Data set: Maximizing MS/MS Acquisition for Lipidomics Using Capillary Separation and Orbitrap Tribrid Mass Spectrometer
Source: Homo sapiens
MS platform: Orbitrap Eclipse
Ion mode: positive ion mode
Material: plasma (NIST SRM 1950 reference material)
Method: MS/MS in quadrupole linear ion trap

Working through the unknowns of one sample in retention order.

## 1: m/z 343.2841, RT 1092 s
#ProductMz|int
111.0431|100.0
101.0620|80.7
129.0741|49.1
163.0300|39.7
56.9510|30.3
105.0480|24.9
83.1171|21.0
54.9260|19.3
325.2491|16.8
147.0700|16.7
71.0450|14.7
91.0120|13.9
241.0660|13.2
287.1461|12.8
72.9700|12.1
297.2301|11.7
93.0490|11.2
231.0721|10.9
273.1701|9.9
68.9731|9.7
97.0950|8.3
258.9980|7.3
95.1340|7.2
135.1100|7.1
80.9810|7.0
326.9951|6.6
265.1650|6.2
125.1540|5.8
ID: Tentative composition C20H39O4+. Much of the strong signal is not assigned to this ion.

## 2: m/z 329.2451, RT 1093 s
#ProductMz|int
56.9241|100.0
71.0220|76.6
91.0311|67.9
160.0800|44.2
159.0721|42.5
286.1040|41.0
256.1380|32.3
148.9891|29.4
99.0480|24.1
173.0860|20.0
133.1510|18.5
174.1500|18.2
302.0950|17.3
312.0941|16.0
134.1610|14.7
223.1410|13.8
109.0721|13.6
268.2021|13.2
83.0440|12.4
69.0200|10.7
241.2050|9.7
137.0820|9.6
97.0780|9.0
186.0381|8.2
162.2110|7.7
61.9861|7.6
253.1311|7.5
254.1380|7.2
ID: Tentative composition C20H34NaO2+. This ion alone may not settle the call. Much of the strong signal is not assigned to this ion.

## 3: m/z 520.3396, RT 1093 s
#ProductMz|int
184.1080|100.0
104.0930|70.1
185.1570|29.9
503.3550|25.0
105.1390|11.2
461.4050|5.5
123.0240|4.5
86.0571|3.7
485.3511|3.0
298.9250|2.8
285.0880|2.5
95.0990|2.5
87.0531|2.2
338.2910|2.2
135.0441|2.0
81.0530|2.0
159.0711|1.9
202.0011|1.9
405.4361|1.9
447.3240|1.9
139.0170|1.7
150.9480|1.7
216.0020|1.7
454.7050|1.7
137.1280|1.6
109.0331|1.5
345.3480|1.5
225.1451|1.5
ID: Composition C26H51NO7P+; not identified further. This scan alone may not settle the call.

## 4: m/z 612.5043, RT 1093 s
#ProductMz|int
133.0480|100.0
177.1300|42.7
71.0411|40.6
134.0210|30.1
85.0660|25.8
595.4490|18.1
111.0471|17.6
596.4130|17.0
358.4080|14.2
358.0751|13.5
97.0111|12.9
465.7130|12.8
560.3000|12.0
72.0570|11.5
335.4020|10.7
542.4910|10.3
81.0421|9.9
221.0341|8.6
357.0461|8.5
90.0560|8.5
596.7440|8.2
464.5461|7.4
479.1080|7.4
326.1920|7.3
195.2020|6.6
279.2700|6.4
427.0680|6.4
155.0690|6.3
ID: Composition C32H70NO9+; not identified further. This scan alone may not settle the call. Much of the strong signal is not assigned to this ion.

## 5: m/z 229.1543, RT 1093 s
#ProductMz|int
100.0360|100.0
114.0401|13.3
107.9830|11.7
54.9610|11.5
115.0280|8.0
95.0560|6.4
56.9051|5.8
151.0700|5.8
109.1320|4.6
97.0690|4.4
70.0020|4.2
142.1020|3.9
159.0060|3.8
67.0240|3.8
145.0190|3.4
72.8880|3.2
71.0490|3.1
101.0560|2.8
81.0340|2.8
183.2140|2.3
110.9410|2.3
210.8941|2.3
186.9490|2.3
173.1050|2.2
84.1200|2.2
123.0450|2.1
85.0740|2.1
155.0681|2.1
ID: Tentative composition C11H21N2O3+. This scan alone may not settle the call. Much of the strong signal is not assigned to this ion.

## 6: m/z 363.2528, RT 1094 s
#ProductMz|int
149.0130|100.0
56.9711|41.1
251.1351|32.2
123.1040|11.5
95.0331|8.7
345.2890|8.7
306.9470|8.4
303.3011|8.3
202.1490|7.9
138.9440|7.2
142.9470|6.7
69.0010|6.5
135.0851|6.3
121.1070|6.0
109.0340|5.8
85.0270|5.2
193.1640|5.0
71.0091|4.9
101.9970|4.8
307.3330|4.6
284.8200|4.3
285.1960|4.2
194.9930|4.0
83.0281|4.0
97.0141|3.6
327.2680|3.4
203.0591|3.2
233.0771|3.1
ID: Tentative composition C22H35O4+. Much of the strong signal is not assigned to this ion.

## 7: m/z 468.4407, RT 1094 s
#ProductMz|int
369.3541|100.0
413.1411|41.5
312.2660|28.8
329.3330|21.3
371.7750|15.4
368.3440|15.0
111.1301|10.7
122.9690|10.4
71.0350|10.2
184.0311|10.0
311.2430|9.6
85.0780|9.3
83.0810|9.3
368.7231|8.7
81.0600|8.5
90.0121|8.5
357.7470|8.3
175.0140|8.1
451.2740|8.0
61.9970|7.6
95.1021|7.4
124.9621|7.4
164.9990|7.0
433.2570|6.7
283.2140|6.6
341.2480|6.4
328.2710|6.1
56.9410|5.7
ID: Composition C29H58NO3+; not identified further. This scan alone may not settle the call.

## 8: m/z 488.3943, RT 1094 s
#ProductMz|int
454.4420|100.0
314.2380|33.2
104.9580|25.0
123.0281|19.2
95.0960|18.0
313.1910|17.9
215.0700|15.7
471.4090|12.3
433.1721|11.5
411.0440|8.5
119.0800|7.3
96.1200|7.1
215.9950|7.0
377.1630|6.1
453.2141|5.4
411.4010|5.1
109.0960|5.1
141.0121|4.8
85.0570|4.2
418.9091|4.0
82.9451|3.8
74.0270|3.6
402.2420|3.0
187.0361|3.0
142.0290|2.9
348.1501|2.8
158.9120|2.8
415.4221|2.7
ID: Composition C27H54NO6+; not identified further. This scan alone may not settle the call. Much of the strong signal is not assigned to this ion.

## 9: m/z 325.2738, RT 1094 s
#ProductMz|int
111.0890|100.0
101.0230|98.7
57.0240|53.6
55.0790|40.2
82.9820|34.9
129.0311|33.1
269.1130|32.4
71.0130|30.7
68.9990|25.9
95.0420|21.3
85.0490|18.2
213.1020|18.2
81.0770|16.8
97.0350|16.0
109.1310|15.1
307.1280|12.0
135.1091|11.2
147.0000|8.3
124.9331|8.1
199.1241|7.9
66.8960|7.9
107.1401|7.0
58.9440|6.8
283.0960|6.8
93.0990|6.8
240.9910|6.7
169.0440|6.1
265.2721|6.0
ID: No confident match or formula.

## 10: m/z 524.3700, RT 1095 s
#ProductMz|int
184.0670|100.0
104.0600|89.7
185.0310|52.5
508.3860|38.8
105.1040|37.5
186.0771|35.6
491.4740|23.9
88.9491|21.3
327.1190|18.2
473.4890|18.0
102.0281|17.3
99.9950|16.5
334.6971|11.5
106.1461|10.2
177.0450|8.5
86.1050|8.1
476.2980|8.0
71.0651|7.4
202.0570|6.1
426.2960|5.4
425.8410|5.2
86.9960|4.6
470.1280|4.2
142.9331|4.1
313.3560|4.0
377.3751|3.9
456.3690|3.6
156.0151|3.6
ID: Tentative composition C26H55NO7P+. Much of the strong signal is not assigned to this ion.

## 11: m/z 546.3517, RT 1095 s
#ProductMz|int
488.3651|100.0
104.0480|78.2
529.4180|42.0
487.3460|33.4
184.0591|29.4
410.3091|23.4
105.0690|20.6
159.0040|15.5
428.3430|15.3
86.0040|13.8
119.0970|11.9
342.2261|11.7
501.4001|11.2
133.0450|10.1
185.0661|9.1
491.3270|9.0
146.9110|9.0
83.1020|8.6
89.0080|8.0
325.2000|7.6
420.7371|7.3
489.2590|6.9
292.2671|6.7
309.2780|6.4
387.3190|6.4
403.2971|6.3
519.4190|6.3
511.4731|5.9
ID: Tentative composition C26H54NNaO7P+. This scan alone may not settle the call.

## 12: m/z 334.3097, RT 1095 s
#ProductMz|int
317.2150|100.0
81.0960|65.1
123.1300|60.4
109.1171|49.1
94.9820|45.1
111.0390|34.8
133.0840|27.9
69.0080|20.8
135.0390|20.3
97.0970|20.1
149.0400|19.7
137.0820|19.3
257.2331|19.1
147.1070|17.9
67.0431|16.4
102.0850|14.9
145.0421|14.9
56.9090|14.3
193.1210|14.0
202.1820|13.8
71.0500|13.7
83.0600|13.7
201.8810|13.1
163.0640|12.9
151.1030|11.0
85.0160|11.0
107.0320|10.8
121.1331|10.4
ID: Not annotated.

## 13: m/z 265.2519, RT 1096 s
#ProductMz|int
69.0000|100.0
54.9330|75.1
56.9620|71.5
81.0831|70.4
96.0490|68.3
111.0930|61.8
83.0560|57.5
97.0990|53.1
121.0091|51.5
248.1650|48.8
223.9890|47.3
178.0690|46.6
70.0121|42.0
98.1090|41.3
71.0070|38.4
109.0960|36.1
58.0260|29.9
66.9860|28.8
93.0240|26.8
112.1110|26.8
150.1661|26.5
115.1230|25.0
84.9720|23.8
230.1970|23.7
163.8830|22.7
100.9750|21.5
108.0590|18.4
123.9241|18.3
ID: Composition C18H33O+; not identified further. May be an in-source fragment. Much of the strong signal is not assigned to this ion.

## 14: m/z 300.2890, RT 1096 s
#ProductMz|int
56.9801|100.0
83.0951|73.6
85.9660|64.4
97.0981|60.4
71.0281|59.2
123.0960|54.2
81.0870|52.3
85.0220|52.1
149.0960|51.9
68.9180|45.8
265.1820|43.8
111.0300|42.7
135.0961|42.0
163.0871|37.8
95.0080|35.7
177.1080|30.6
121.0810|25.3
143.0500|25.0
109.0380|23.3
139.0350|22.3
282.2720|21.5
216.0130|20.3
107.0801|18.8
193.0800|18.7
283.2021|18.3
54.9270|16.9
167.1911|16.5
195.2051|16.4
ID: Tentative composition C18H38NO2+. This scan alone may not settle the call. Much of the strong signal is not assigned to this ion.

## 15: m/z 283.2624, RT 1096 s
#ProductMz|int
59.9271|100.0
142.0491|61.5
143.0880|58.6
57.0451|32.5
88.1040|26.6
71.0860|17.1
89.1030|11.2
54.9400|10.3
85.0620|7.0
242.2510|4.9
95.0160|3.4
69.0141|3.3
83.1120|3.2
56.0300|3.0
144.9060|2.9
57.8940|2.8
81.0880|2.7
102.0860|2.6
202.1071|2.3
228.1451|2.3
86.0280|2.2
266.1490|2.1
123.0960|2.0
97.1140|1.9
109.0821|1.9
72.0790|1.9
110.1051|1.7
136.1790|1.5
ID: Unassigned.

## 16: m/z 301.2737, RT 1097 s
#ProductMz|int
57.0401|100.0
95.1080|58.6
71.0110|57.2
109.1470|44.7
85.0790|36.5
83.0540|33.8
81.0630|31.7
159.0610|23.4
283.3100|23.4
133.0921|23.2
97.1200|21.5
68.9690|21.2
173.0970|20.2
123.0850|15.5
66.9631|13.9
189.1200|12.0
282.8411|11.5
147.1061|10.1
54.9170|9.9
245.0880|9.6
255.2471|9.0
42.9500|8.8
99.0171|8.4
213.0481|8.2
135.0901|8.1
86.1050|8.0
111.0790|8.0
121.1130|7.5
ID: Tentative composition C18H37O3+.

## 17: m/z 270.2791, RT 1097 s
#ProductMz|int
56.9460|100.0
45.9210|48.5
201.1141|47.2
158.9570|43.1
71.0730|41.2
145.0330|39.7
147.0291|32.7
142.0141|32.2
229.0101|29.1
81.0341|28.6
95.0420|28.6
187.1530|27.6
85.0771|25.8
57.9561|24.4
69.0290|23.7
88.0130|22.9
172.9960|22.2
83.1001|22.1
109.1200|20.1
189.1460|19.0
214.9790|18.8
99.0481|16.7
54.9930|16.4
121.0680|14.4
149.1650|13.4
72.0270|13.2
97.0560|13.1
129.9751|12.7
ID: Tentative composition C17H36NO+. Much of the strong signal is not assigned to this ion.

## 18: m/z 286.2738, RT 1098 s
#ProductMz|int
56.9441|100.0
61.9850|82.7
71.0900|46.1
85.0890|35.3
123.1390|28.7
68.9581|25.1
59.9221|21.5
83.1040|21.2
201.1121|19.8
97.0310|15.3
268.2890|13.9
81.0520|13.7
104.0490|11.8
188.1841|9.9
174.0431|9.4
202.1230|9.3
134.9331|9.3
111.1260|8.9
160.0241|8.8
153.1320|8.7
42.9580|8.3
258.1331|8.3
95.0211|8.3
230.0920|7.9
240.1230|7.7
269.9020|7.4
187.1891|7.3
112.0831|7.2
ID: Tentative composition C17H36NO2+.

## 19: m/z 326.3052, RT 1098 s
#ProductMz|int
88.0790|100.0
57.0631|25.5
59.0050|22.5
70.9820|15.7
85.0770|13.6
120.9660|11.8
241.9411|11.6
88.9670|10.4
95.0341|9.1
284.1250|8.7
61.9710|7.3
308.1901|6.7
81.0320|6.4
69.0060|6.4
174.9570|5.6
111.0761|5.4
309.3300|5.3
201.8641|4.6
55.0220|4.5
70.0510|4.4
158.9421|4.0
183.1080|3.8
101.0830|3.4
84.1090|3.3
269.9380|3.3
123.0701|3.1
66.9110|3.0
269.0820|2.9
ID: Tentative composition C20H40NO2+. Much of the strong signal is not assigned to this ion.
